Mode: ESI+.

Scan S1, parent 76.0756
Peak: 76.0756 / 100 (C3H10NO+ (precursor))
Peak: 59.0729 / 70
Peak: 58.0651 / 31 (C3H8N+)
What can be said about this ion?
Composition C3H10NO+; not identified further. May be an in-source fragment. Estimated probability 1.00. It comes off at 255 s. CE 50.

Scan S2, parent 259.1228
Peak: 167.0733 / 100 (C12H9N+•)
Peak: 259.1222 / 43 (C18H15N2+ (precursor))
Peak: 129.0905 / 25
Peak: 198.8883 / 22
Peak: 51.0120 / 21
What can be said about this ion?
Best ion formula, uncertain: C18H15N2+. A better scan would help confirm this. Estimated probability 0.85. It comes off at 256 s. CE 50.

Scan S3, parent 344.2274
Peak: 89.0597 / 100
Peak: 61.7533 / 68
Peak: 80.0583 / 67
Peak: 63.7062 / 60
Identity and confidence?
Best ion formula, uncertain: C14H34NO8+. A better scan would help confirm this. Some main peaks are unassigned, so the spectrum may be mixed. It comes off at 254 s. CE 50.

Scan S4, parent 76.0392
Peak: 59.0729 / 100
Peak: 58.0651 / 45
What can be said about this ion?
Composition C2H6NO2+; not identified further. Some main peaks are unassigned, so the spectrum may be mixed. The spectrum may be mixed. It comes off at 254 s. CE 50.

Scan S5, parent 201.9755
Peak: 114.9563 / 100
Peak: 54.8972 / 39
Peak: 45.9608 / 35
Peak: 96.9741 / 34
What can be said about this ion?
Likely inorganic or metal-containing ion. Estimated probability 0.65. It comes off at 255 s. CE 50.

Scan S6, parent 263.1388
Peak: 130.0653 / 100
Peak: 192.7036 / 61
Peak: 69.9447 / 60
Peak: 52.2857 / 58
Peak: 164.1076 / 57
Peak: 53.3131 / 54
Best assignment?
Composition C14H19N2O3+; not identified further. A better scan would help confirm this. Some main peaks are unassigned, so the spectrum may be mixed. It comes off at 255 s. CE 50.

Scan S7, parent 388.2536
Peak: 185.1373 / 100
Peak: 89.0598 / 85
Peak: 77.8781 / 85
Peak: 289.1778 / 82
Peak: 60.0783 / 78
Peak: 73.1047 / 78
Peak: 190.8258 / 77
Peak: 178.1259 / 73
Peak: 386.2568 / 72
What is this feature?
Best ion formula, uncertain: C16H38NO9+. A better scan would help confirm this. Some main peaks are unassigned, so the spectrum may be mixed. The spectrum may be mixed. It comes off at 254 s. CE 50.

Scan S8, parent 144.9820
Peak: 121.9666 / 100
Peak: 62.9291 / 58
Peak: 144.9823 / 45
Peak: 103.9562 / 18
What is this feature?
Likely inorganic or metal-containing ion. A better scan would help confirm this. Estimated probability 0.78. It comes off at 255 s. CE 50.

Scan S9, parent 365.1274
Peak: 125.0171 / 100 (C5H5N2S+)
Peak: 262.0648 / 92 (C12H12N3O2S+)
Peak: 220.9672 / 48
Peak: 122.0684 / 43
Identity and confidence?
Likely formula C16H20N4O4S ([M+H]+, ion C16H21N4O4S+). A better scan would help confirm this. Estimated probability 0.82. It comes off at 256 s. CE 50.
Candidates for C16H20N4O4S [M+H]+, with the chance of each: Hydroxytorasemide, CC(C)NC(=O)NS(=O)(=O)c1cnccc1Nc1cccc(CO)c1: 0.22; 4'-hydroxy torasemide, Cc1cc(Nc2ccncc2S(=O)(=O)NC(=O)NC(C)C)ccc1O: 0.15; something else: 0.63

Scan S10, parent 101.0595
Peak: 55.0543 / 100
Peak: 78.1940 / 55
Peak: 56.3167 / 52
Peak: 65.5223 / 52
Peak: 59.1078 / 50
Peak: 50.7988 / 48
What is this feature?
Composition C5H9O2+; not identified further. A better scan would help confirm this. Some main peaks are unassigned, so the spectrum may be mixed. It comes off at 254 s. CE 50.

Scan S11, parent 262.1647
Peak: 85.0283 / 100 (C4H5O2+)
Peak: 262.1650 / 22 (C12H24NO5+ (precursor))
Peak: 100.2013 / 19
Peak: 125.9329 / 17
What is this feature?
Composition C12H24NO5+; not identified further. A better scan would help confirm this. Estimated probability 0.97. It comes off at 255 s. CE 50.

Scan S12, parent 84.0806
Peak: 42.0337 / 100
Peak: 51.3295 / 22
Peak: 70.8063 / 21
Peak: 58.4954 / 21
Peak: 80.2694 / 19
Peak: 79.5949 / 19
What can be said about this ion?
Composition C5H10N+; not identified further. A better scan would help confirm this. It comes off at 254 s. CE 50.

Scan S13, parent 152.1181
Peak: 137.0945 / 100 (C7H11N3+•)
Peak: 152.1183 / 51 (C8H14N3+ (precursor))
Peak: 122.0712 / 32 (C6H8N3+)
Peak: 76.0764 / 20
Which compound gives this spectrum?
Likely formula C8H13N3 ([M+H]+, ion C8H14N3+). Estimated probability 0.74. The spectrum may be mixed. It comes off at 256 s. CE 50.

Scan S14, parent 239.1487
Peak: 89.0596 / 100 (C4H9O2+)
Peak: 133.0862 / 21 (C6H13O3+)
Peak: 131.7508 / 13
Peak: 83.3565 / 11
Peak: 71.1658 / 10
Which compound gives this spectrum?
Tentatively pentaethylene glycol, OCCOCCOCCOCCOCCO (C10H22O6, [M+H]+). A better scan would help confirm this. Estimated probability 0.61. It comes off at 256 s. CE 50.
Candidates for C10H22O6 [M+H]+, with the chance of each: pentaethylene glycol, OCCOCCOCCOCCOCCO: 0.61; something else: 0.39

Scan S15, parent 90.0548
Peak: 44.0495 / 100 (C2H6N+)
Peak: 72.0809 / 56
Peak: 51.3744 / 17
Peak: 45.2578 / 15
Which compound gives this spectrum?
Tentatively Alanine, CC(N)C(=O)O (C3H7NO2, [M+H]+). Estimated probability 0.50. It comes off at 255 s. CE 50.
Candidates for C3H7NO2 [M+H]+, with the chance of each: Alanine, CC(N)C(=O)O: 0.50; Sarcosine, CNCC(=O)O: 0.13; something else: 0.37

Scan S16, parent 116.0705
Peak: 70.0650 / 100 (C4H8N+)
Peak: 116.0707 / 20 (C5H10NO2+ (precursor))
Peak: 43.1823 / 16
Peak: 103.3093 / 13
Peak: 60.2760 / 12
Peak: 108.3512 / 12
Peak: 112.5257 / 12
Peak: 89.7407 / 11
Identity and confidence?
Likely formula C5H9NO2 ([M+H]+, ion C5H10NO2+). Class: Carboxylic acids and derivatives. A better scan would help confirm this. Estimated probability 0.79. It comes off at 256 s. CE 50.
Candidates for C5H9NO2 [M+H]+, with the chance of each: Proline, O=C(O)C1CCCN1: 0.33; something else: 0.67

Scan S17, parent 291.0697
Peak: 159.0277 / 100 (C5H4N4NaO+)
Peak: 207.2662 / 20
Peak: 67.2381 / 19
Peak: 125.6636 / 17
Peak: 72.9462 / 16
Identity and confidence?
Best ion formula, uncertain: C10H12N4NaO5+. Estimated probability 0.60. It comes off at 254 s. CE 50.
Candidates for C10H12N4O5 [M+Na]+, with the chance of each: Inosine, O=c1nc[nH]c2c1ncn2C1OC(CO)C(O)C1O: 0.42; something else: 0.58

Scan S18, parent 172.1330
Peak: 67.0544 / 100 (C5H7+)
Peak: 109.1012 / 98 (C8H13+)
Peak: 128.7446 / 36
Peak: 59.7531 / 34
Peak: 62.8706 / 33
Peak: 55.0541 / 32 (C4H7+)
Peak: 94.6021 / 32
What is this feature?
Composition C9H18NO2+; not identified further. Estimated probability 1.00. It comes off at 255 s. CE 50.

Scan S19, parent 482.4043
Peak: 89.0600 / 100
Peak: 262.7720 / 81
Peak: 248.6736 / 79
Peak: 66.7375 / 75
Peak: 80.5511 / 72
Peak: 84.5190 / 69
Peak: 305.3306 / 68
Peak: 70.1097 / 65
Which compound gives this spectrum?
Best ion formula, uncertain: C25H56NO7+. A better scan would help confirm this. Some main peaks are unassigned, so the spectrum may be mixed. It comes off at 256 s. CE 50.

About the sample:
Acquired on: Thermo Orbitrap Exploris 240
Run type: pooled QC
Sample: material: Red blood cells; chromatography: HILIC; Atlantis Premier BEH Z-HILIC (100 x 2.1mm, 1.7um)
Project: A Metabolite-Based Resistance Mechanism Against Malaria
